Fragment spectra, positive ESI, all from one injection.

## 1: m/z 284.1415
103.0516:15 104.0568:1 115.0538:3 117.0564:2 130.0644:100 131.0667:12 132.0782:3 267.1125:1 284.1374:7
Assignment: [M+H]+ of C16H17N3O2; a weak lead is cyclo(L-Trp-L-Pro), O=C1NC(Cc2c[nH]c3ccccc23)C(=O)N2CCCC12 or something close to it. tR 559 s.
Possible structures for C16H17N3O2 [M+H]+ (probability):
- cyclo(L-Trp-L-Pro), O=C1NC(Cc2c[nH]c3ccccc23)C(=O)N2CCCC12, p=40%
- not listed, p=60%
Fragment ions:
- 103.0516 = C3H7N2O2+
- 130.0644 = C9H8N+
- 284.1374 = C16H18N3O2+ precursor

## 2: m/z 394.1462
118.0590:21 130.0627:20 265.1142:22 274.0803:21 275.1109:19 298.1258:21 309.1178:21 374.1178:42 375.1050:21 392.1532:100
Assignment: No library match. No formula scored well. tR 599 s.

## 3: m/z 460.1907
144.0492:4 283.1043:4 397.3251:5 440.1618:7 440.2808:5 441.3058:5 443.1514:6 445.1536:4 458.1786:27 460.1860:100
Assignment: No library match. Ranked ion formulas (unconfirmed): C19H30N3O10+, score 0.10. tR 615 s.

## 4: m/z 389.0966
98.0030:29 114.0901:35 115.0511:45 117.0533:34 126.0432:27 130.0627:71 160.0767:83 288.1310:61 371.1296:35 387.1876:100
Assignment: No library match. No formula scored well. Small ions: 117.0533 C5H9O3+. tR 602 s.

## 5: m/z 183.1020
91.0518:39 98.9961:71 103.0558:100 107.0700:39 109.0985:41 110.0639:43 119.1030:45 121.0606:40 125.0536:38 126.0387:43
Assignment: Tentative composition C10H15O3+. Much of the strong signal is not assigned to this ion. tR 658 s.

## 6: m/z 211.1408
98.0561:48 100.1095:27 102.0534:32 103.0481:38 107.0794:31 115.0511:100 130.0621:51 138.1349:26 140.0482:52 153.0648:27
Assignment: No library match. No formula scored well. Small ions: 107.0794 C3H11N2O2+, 103.0481 C3H7N2O2+, 102.0534 C4H8NO2+. tR 635 s.

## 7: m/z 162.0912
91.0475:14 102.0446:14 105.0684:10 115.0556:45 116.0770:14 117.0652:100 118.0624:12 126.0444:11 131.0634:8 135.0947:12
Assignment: Tentative composition C10H12NO+. Much of the strong signal is not assigned to this ion. tR 581 s.

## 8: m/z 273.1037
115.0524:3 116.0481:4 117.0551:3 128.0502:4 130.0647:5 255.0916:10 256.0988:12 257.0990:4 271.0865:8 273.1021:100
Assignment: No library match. No formula scored well. Precursor loses H2O to 255.0916. tR 668 s.

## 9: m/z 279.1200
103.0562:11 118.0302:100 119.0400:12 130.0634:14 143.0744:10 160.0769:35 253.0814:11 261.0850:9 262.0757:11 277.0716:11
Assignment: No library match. Ranked ion formulas (unconfirmed): C11H23N2O2S2+, score 0.09. tR 610 s.

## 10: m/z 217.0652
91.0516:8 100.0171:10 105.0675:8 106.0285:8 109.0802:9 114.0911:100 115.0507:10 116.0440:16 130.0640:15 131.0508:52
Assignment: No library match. Ranked ion formulas (unconfirmed): C8H13N2O3S+, score 0.12. tR 611 s.

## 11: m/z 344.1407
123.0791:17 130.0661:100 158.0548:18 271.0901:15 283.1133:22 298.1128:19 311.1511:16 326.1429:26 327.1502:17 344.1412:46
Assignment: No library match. Ranked ion formulas (unconfirmed): C19H23NO3P+, score 0.57. The first would be C19H22NO3P as [M+H]+. tR 554 s.

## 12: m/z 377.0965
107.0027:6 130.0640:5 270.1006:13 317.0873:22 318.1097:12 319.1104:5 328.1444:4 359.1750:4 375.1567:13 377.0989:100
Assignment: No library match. No formula scored well. tR 616 s.

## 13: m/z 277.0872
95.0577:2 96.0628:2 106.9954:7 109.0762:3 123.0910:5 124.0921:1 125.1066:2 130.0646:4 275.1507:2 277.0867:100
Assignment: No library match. No formula scored well. Small ions: 109.0762 C6H9N2+. tR 562 s.

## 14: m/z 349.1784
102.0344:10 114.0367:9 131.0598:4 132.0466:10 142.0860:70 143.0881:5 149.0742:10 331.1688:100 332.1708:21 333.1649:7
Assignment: Tentative composition C15H29N2O5S+. tR 625 s.
Fragment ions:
- 102.0344 = C7H4N+
- 114.0367 = C5H8NS+
- 131.0598 = C8H7N2+
- 132.0466 = C5H10NOS+
- 142.0860 = C7H12NO2+
- 149.0742 = C5H13N2OS+
- 331.1688 = C15H27N2O4S+ (H2O lost)

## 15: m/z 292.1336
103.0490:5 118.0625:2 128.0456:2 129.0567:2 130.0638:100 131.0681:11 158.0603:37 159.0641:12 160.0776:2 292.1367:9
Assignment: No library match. Ranked ion formulas (unconfirmed): C11H22N3O4S+, score 0.10. tR 562 s.

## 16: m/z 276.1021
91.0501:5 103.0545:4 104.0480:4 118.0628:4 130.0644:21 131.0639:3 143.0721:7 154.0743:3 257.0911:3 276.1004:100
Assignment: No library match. Ranked ion formulas (unconfirmed): C10H18N3O4S+, score 0.16. tR 594 s.

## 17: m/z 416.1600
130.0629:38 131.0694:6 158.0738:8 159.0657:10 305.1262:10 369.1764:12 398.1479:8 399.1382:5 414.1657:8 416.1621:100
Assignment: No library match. No formula scored well. Precursor loses H2O to 398.1479. tR 536 s.

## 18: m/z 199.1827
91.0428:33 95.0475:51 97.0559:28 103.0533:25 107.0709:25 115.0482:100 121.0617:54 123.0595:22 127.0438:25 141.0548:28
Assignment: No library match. No formula scored well. tR 661 s.

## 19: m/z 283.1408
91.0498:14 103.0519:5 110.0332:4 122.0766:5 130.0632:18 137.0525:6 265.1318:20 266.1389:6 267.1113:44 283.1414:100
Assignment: Likely formula C17H18N2O2 ([M+H]+, ion C17H19N2O2+). This scan alone may not settle the call. tR 532 s.
Fragment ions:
- 91.0498 = C2H7N2O2+
- 103.0519 = C8H7+
- 130.0632 = C9H8N+
- 265.1318 = C17H17N2O+ (H2O lost)
- 267.1113 = C16H15N2O2+ (CH4 lost)

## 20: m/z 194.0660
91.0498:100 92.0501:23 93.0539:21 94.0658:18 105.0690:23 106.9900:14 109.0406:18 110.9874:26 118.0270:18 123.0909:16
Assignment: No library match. No formula scored well. Small ions: 94.0658 C6H8N+, 93.0539 C3H9O3+. tR 553 s.

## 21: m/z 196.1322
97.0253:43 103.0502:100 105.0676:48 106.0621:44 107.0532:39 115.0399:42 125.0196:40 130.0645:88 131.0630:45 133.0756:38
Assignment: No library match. No formula scored well. Precursor loses C3H9NO2 to 105.0676. tR 639 s.

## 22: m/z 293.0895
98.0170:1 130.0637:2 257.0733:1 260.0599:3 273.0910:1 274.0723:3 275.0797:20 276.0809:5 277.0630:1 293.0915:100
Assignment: Likely formula C17H12N2O3 ([M+H]+, ion C17H13N2O3+). This scan alone may not settle the call. tR 583 s.
Possible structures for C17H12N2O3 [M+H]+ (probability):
- 3-hydroxy-4-phenyldiazenylnaphthalene-2-carboxylic acid, O=C(O)c1cc2ccccc2c(N=Nc2ccccc2)c1O, p=11%
- not listed, p=89%
Fragment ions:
- 130.0637 = C9H8N+
- 275.0797 = C17H11N2O2+ (H2O lost)
- 293.0915 = C17H13N2O3+ precursor

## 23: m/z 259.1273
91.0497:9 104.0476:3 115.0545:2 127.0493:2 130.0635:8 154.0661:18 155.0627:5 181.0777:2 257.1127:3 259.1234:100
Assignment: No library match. No formula scored well. Precursor loses C6H6 to 181.0777. tR 631 s.

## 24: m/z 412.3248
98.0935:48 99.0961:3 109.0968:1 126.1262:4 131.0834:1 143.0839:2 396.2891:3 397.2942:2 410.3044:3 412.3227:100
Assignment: Composition C27H42NO2+; not identified further. tR 668 s.

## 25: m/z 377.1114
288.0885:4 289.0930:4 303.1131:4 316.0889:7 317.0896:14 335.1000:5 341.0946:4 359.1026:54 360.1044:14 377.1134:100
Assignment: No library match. Ranked ion formulas (unconfirmed): C19H16F3N2O3+, score 0.50; C14H22N2O8P+, score 0.29; C19H18N2NaO5+, score 0.20. The first would be C19H15F3N2O3 as [M+H]+. Assuming C19H16F3N2O3+: main product ions: 359.1026 C19H14F3N2O2+, 335.1000 C17H14F3N2O2+, 317.0896 C17H12F3N2O+. Precursor loses C2H4O2 to 317.0896. tR 539 s.

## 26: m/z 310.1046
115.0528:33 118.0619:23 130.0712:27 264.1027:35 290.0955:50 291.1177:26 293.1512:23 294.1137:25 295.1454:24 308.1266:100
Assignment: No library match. No formula scored well. Precursor loses HF to 290.0955. tR 576 s.

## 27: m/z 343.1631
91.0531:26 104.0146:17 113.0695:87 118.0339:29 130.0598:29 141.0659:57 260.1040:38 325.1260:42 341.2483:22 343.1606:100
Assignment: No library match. No formula scored well. tR 675 s.

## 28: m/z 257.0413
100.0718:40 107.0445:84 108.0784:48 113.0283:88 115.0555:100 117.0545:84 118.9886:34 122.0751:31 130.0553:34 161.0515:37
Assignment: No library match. Ranked ion formulas (unconfirmed): C10H10FN2O3S+, score 0.61. The first would be C10H9FN2O3S as [M+H]+. Assuming C10H10FN2O3S+: fragment formulas: 161.0515 C9H6FN2+, 108.0784 C7H10N+, 107.0445 C2H7N2O3+. tR 602 s.

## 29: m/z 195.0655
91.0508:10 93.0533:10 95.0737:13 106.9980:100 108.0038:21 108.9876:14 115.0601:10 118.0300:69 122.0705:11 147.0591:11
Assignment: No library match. No formula scored well. Small ions: 93.0533 C3H9O3+. tR 541 s.

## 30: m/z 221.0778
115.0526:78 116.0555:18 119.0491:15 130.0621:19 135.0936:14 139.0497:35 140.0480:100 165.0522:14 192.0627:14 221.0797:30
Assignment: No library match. No formula scored well. tR 583 s.

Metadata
Organism: Bacteria (unidentified marine isolate)
Instrument: micrOTOF-Q II
Sample: extract: ethyl acetate; material: bacterial culture extract; method: C18 reverse phase, ESI positive, micrOTOF-Q II; medium: A1 liquid medium; insecticidal activity class: C
Project: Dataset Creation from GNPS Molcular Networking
